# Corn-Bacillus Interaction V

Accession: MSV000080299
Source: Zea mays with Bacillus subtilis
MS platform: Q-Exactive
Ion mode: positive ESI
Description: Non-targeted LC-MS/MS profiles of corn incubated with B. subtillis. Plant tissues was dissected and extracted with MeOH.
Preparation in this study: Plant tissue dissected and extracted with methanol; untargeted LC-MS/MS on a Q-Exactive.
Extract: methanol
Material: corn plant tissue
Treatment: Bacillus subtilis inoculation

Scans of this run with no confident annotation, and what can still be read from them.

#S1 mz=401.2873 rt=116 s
strong (>30%): 401.287 [C18H37N6O4+ (precursor)] 211.156 [C10H19N4O+] 177.055 [C10H9O3+]
medium (5-30%): 384.262 [C18H34N5O4+ loss of NH3] 383.159 212.162 196.148 185.131 178.053 169.134 [C9H17N2O+] 157.109 [C6H13N4O+] 146.120 145.030 140.084 112.087 [C5H10N3+] 103.039 [C4H7O3+] 89.061 86.097 [C5H12N+]
Result: Tentative composition C18H37N6O4+.

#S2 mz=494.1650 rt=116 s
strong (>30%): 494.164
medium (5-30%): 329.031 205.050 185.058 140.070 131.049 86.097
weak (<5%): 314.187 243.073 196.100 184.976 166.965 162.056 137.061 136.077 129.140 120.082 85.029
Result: Small ions: 120.082 C8H10N+, 86.097 C5H12N+, 85.029 C4H5O2+. Commonly read as 120.082 (phenylalanine immonium), 86.097 (leucine or isoleucine immonium), though other structures fit. Formula: undetermined. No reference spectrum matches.

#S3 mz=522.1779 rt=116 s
strong (>30%): 163.076 [C10H11O2+] 145.050 [C6H9O4+] 131.049 [C9H7O+] 127.039 [C6H7O3+] 109.029 [C6H5O2+] 85.029 [C4H5O2+]
medium (5-30%): 357.089 231.054 [C12H9NO4+•] 184.061 [C8H10NO4+] 177.057 [C13H7N+•] 166.052 159.031 132.053 105.018 [C3H5O4+] 103.054 [C8H7+] 99.045 [C5H7O2+] 97.029 [C5H5O2+] 81.034 [C5H5O+]
Result: Ion C21H32NO14+, likely [M+NH4]+ of C21H28O14; structure open. A better scan would help confirm this.

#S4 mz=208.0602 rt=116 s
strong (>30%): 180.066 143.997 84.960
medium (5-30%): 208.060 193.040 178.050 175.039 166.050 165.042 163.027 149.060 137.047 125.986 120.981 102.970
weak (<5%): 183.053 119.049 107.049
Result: Likely calcium adduct ion: CaC4H14N3O4+.

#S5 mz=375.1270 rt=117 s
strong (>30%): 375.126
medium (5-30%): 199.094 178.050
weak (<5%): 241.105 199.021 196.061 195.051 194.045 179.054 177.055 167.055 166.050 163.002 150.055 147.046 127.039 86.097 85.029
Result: The ion is C14H24NaO10+. This ion alone may not settle the call.

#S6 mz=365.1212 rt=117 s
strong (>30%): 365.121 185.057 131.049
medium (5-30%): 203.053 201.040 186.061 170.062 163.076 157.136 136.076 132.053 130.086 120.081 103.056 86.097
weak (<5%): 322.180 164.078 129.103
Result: Precursor loses C6H12O6 to 185.057. Small ions: 120.081 C8H10N+, 86.097 C5H12N+. Formula: undetermined. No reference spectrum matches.

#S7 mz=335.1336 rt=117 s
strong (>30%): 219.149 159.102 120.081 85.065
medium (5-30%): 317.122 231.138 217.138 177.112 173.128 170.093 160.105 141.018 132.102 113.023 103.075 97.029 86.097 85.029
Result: Precursor loses H2O to 317.122, C6H8O6 to 159.102. Small ions: 120.081 C8H10N+, 113.023 C5H5O3+, 86.097 C5H12N+, 85.029 C4H5O2+. Commonly read as 120.081 (phenylalanine immonium), 86.097 (leucine or isoleucine immonium), though other structures fit. Ranked ion formulas (unconfirmed): C15H19N4O5+ (89% of fragment height). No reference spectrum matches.

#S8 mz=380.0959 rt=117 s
strong (>30%): 380.096 [C15H19NNaO9+ (precursor)]
medium (5-30%): 218.046 [C11H8NO4+] 185.042 [C6H10NaO5+]
weak (<5%): 223.110 219.050 218.023 217.048 [C10H10NaO4+] 209.143 200.034 [C11H6NO3+] 177.057 [C13H7N+•] 172.076 [C11H10NO+] 139.112 [C9H15O+] 136.077 121.103 120.081 [C8H10N+] 110.073 86.097 [C5H12N+] 85.029 [C4H5O2+]
Result: Ion C15H19NNaO9+, likely [M+Na]+ of C15H19NO9; structure open. A better scan would help confirm this.
Structure candidates for C15H19NO9 [M+Na]+, most likely first: cyclo-dopa 5-O-glucoside, O=C(O)C1Cc2cc(OC3OC(CO)C(O)C(O)C3O)c(O)cc2N1, p=32% | COc1ccc(C=C[N+](=O)[O-])cc1OC1OC(CO)C(O)C(O)C1O, p=8% | COc1cc(C=C[N+](=O)[O-])ccc1OC1OC(CO)C(O)C(O)C1O, p=4% | other, p=56%

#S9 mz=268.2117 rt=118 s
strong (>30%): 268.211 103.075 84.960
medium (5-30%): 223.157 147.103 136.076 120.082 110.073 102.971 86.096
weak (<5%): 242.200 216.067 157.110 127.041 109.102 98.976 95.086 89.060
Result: Tentative composition C12H30NO5+. A better scan would help confirm this.

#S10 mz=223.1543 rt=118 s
strong (>30%): 103.075 [C5H11O2+]
medium (5-30%): 207.066 196.061 179.058 175.039 137.047 104.079
weak (<5%): 155.975 147.102 [C7H15O3+ loss of C3H8O2] 147.044 119.049 89.060
Result: Likely Tetraglyme, COCCOCCOCCOCCOC (C10H22O5, [M+H]+). Class: Organooxygen compounds.
Structure candidates for C10H22O5 [M+H]+, most likely first: Tetraglyme, COCCOCCOCCOCCOC, p=71% | other, p=29%

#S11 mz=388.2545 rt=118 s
strong (>30%): 193.086 [C11H13O3+] 161.060 [C10H9O2+] 133.086 [C6H13O3+] 89.060 [C4H9O2+]
medium (5-30%): 371.227 [C16H35O9+ loss of NH3] 209.027 177.112 [C8H17O4+] 133.065 [C9H9O+] 105.070 [C8H9+]
weak (<5%): 372.231 210.025 207.011 161.092 144.066 86.097
Result: Likely Octaethylene glycol, OCCOCCOCCOCCOCCOCCOCCOCCO (C16H34O9, [M+NH4]+). Class: Organooxygen compounds. A better scan would help confirm this.
Structure candidates for C16H34O9 [M+NH4]+, most likely first: Octaethylene glycol, OCCOCCOCCOCCOCCOCCOCCOCCO, p=83% | other, p=17%

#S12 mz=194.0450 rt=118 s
strong (>30%): 194.045 [C9H8NO4+ (precursor)] 166.050 [C8H8NO3+ loss of CO] 110.060 [C6H8NO+ loss of C3O3]
medium (5-30%): 178.050 167.054 162.063 161.060 151.026 [C7H5NO3+•] 149.047 [C8H7NO2+•] 138.055 [C7H8NO2+ loss of C2O2] 135.044 [C8H7O2+ loss of CHNO2] 133.065 123.044 [C7H7O2+ loss of C2HNO2] 122.060 [C7H8NO+ loss of C2O3] 105.070 95.049 [C6H7O+ loss of C3HNO3] 95.037
weak (<5%): 150.055 [C8H8NO2+ loss of CO2]
Result: The ion is C9H8NO4+.
Structure candidates, most likely first: DIMBOA, COc1ccc2c(c1)OC(O)C(=O)N2O as [M+H-H2O]+, p=30% | COc1ccc2c(c1)N(O)C(=O)C2=O as [M+H]+, p=5% | other, p=65%

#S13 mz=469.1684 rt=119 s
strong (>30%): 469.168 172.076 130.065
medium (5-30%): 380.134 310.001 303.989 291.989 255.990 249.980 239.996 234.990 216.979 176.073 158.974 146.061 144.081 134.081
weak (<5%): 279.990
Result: The ion is C20H30NaO11+. This ion alone may not settle the call. Some main peaks are unassigned, so the spectrum may be mixed.

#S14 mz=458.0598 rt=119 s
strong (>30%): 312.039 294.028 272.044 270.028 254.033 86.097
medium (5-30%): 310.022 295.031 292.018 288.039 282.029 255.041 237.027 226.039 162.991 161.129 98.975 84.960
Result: Precursor loses C6H8O6 to 282.029. Small ions: 86.097 C5H12N+. Commonly read as 86.097 (leucine or isoleucine immonium), though other structures fit. Formula: undetermined. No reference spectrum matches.

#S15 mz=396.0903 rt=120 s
strong (>30%): 231.048 [C7H12NaO7+] 185.042 [C6H10NaO5+]
medium (5-30%): 396.096 216.072 215.068 [C11H12NaO3+] 203.053 [C6H12NaO6+] 193.086 [C11H13O3+] 186.049 184.050 161.062 133.065 [C9H9O+]
weak (<5%): 379.088 353.185 232.055 207.113 169.049 162.065 105.071 [C8H9+]
Result: Tentatively DIMBOA + O-Hex, COc1ccc2c(c1)OC(OC1OC(CO)C(O)C(O)C1O)C(=O)N2O or a related isomer (C15H19NO10, [M+Na]+). A better scan would help confirm this.
Structure candidates for C15H19NO10 [M+Na]+, most likely first: DIMBOA + O-Hex, COc1ccc2c(c1)OC(OC1OC(CO)C(O)C(O)C1O)C(=O)N2O, p=61% | O=C1C(OC2OC(CO)C(O)C(O)C2O)Oc2cc(CO)ccc2N1O, p=4% | COC(=O)CC(C=CC(=O)O)=C(C#N)OC1OC(CO)C(O)C(O)C1O, p=3% | other, p=32%

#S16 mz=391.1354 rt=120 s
strong (>30%): 194.045 [C9H8NO4+] 166.050 [C8H8NO3+] 149.023 [C8H5O3+]
medium (5-30%): 213.112 [C11H17O4+] 212.055 [C9H10NO5+] 195.048 193.086 [C11H13O3+] 167.053 161.060 [C10H9O2+] 133.065 [C9H9O+] 110.060 [C6H8NO+] 86.097 [C5H12N+] 85.028 [C4H5O2+]
weak (<5%): 167.070 [C9H11O3+] 167.034 [C8H7O4+] 138.055 [C7H8NO2+] 123.044 [C7H7O2+] 122.060
Result: Likely DIMBOA + O-Hex, COc1ccc2c(c1)OC(OC1OC(CO)C(O)C(O)C1O)C(=O)N2O or a close isomer (C15H19NO10, [M+NH4]+).
Structure candidates for C15H19NO10 [M+NH4]+, most likely first: DIMBOA + O-Hex, COc1ccc2c(c1)OC(OC1OC(CO)C(O)C(O)C1O)C(=O)N2O, p=88% | other, p=12%

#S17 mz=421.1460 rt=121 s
strong (>30%): 224.055 [C10H10NO5+] 196.060 [C9H10NO4+]
medium (5-30%): 242.066 [C10H12NO6+] 225.059 197.064 181.037 [C8H7NO4+•] 153.054 [C8H9O3+] 137.047
Result: Likely COc1ccc2c(c1OC)OC(OC1OC(CO)C(O)C(O)C1O)C(=O)N2O or a close isomer (C16H21NO11, [M+NH4]+). Class: Organooxygen compounds.
Structure candidates for C16H21NO11 [M+NH4]+, most likely first: COc1ccc2c(c1OC)OC(OC1OC(CO)C(O)C(O)C1O)C(=O)N2O, p=72% | other, p=28%

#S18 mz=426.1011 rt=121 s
strong (>30%): 231.048 [C7H12NaO7+] 185.042 [C6H10NaO5+]
medium (5-30%): 203.053 [C6H12NaO6+] 191.055 [C7H11O6+] 190.052 186.047 177.057 162.055 [C9H8NO2+] 130.086 [C6H12NO2+] 128.072 120.082 [C8H10N+] 86.097 [C5H12N+]
weak (<5%): 336.145 280.131 169.049 [C8H9O4+] 127.040 [C6H7O3+] 109.029 [C6H5O2+] 85.029 [C4H5O2+]
Result: Ion C16H21NNaO11+, likely [M+Na]+ of C16H21NO11; structure open.
Structure candidates for C16H21NO11 [M+Na]+, most likely first: COc1ccc2c(c1OC)OC(OC1OC(CO)C(O)C(O)C1O)C(=O)N2O, p=46% | COc1ccc2c(c1)OC(O)(C1(O)C(O)OC(CO)C(O)C1O)C(=O)N2OC, p=5% | COc1cc2c(cc1OC)N(O)C(=O)C(OC1OC(CO)C(O)C(O)C1O)O2 (in silico), p=4% | COc1c(CO)ccc2c1OC(OC1OC(CO)C(O)C(O)C1O)C(=O)N2O, p=4% | other, p=41%

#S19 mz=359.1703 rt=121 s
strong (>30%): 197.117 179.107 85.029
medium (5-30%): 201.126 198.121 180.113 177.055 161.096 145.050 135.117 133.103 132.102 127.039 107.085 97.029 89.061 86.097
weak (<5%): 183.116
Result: Precursor loses C6H10O5 to 197.117, C6H12O6 to 179.107. Small ions: 135.117 C10H15+, 107.085 C8H11+, 89.061 C4H9O2+, 86.097 C5H12N+, 85.029 C4H5O2+. Commonly read as 86.097 (leucine or isoleucine immonium), though other structures fit. Formula: undetermined. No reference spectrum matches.

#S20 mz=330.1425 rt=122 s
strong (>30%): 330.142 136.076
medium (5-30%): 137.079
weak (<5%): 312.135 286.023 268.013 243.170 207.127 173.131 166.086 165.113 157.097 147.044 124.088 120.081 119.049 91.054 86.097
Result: Small ions: 120.081 C8H10N+, 91.054 C7H7+, 86.097 C5H12N+. Ranked ion formulas (unconfirmed): C10H25N3O7P+ (73% of fragment height). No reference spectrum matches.

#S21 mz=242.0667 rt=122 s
strong (>30%): 105.070 [C8H9+]
medium (5-30%): 237.028 224.056 [C10H10NO5+ loss of H2O] 219.018 196.060 [C9H10NO4+ loss of CH2O2] 181.037 [C8H7NO4+•] 179.058 153.057 137.047 [C7H7NO2+•] 106.073
weak (<5%): 225.063 166.014 [C7H4NO4+ loss of C3H8O2] 130.086 125.061 98.977 86.096 79.054
Result: Ion C10H12NO6+, likely [M+H]+ of C10H11NO6; structure open.

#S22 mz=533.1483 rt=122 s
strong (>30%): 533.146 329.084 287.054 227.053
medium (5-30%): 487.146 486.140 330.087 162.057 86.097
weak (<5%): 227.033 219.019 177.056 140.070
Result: Small ions: 86.097 C5H12N+. Commonly read as 86.097 (leucine or isoleucine immonium), though other structures fit. Ranked ion formulas (unconfirmed): C27H25N4O6S+ (89% of fragment height). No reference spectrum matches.

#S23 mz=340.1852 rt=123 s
strong (>30%): 340.184 [C14H27N3NaO5+ (precursor)] 227.139 [C11H19N2O3+] 178.059 [C6H9N3NaO2+] 177.055 [C10H9O3+] 86.096 [C5H12N+]
medium (5-30%): 296.157 [C12H23N3NaO4+ loss of C2H4O] 239.140 [C12H19N2O3+] 211.144 [C11H19N2O2+] 183.149 [C10H19N2O+] 147.044 [C9H7O2+] 146.033 145.028 [C9H5O2+] 130.086 [C6H12NO2+] 127.039 [C6H7O3+] 116.071 [C5H10NO2+] 105.018 [C3H5O4+] 97.029 [C5H5O2+] 85.028 [C4H5O2+]
Result: Tentative composition C14H27N3NaO5+. This ion alone may not settle the call.

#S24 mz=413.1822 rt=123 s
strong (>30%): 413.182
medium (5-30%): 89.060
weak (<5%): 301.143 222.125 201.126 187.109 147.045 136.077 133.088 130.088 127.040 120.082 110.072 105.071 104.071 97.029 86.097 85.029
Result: Small ions: 136.077 C8H10NO+, 127.040 C6H7O3+, 120.082 C8H10N+, 105.071 C8H9+, 104.071 C4H10NO2+, 97.029 C5H5O2+, 89.060 C4H9O2+, 86.097 C5H12N+, 85.029 C4H5O2+. Commonly read as 136.077 (tyrosine immonium), 89.060 (polyethylene glycol unit), 86.097 (leucine or isoleucine immonium), though other structures fit. Formula: undetermined. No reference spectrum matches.

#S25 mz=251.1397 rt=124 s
strong (>30%): 180.102 [C10H14NO2+ loss of C3H5NO] 120.081 [C8H10N+]
medium (5-30%): 191.119 [C11H15N2O+ loss of C2H4O2] 181.105 163.078 121.084 105.070 [C8H9+] 104.107 [C5H14NO+] 86.097 [C5H12N+]
weak (<5%): 121.066 84.082
Result: Tentatively COC(=O)C(Cc1ccccc1)NC(=O)C(C)N or a related isomer (C13H18N2O3, [M+H]+). Class: Carboxylic acids and derivatives.
Structure candidates for C13H18N2O3 [M+H]+, most likely first: COC(=O)C(Cc1ccccc1)NC(=O)C(C)N, p=61% | other, p=39%
